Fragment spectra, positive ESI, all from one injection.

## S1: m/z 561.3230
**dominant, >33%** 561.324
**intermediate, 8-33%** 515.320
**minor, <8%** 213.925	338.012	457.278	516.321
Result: Mass differences fit CH2O2 to 515.320. Ranked ion formulas (unconfirmed): C35H45O6+ (score 0.11, explains 74%). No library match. RT = 10.0 min

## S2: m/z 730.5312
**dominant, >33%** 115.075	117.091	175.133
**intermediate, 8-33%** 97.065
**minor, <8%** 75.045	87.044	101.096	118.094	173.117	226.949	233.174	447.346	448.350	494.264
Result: Likely formula C36H72O13 ([M+NH4]+, ion C36H76NO13+). RT = 9.9 min.
Ranked candidates for C36H72O13 [M+NH4]+: CC(O)COC(C)COC(C)COC(C)COC(C)COC(C)COC(C)COC(C)COC(C)COC(C)COC(C)COCC1CO1 (in silico) (11%); not listed (89%)
Assigned peaks: 87.044 = C4H7O2+; 97.065 = C6H9O+; 101.096 = C6H13O+; 115.075 = C6H11O2+; 117.091 = C6H13O2+; 173.117 = C9H17O3+; 175.133 = C9H19O3+; 233.174 = C12H25O4+

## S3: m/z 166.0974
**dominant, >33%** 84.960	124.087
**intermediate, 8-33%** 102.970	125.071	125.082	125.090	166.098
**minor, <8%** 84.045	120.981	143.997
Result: Likely formula C8H11N3O ([M+H]+, ion C8H12N3O+). RT = 10.0 min.
Ranked candidates for C8H11N3O [M+H]+: N-(2,4-diaminophenyl)acetamide, CC(=O)Nc1ccc(N)cc1N (8%); CC(=O)Nc1cnc(C)nc1C (in silico) (5%); N-(2,5-dimethylpyrimidin-4-yl)acetamide, CC(=O)Nc1nc(C)ncc1C (in silico) (3%); not listed (84%)
Assigned peaks: 124.087 = C6H10N3+ loss of C2H2O; 125.071 = C6H9N2O+ loss of C2H3N; 166.098 = C8H12N3O+ (precursor)

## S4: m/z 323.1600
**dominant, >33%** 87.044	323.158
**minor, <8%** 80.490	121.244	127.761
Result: Best ion formula, uncertain: C16H23N2O5+. This scan alone may not settle the call. RT = 10.0 min.
Assigned peaks: 87.044 = C4H7O2+; 323.158 = C16H23N2O5+ (precursor)

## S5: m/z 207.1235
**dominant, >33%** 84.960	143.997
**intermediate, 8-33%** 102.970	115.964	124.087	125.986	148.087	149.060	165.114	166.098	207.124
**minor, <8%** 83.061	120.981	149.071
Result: Composition C10H15N4O+; not identified further. This ion alone may not settle the call. Some main peaks are unassigned, so the spectrum may be mixed. RT = 10.0 min

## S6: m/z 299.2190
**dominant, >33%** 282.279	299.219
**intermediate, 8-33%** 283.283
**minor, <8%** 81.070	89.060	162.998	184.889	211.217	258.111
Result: Composition C15H32NaO4+; not identified further. This ion alone may not settle the call. RT = 10.0 min

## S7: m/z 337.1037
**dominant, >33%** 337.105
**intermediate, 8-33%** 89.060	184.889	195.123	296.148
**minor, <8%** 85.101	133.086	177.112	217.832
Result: No confident formula. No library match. RT = 10.0 min

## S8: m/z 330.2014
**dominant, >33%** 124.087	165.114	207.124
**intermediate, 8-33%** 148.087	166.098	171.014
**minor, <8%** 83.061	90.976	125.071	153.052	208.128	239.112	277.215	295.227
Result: Ranked ion formulas (unconfirmed): C15H28N3O5+ (score 0.23, explains 69%). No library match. RT = 9.9 min

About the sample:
Acquired on: Q Exactive
Run type: blank
Method: positive mode
Dataset: Marine DOM Hawaii K-Bay Survey
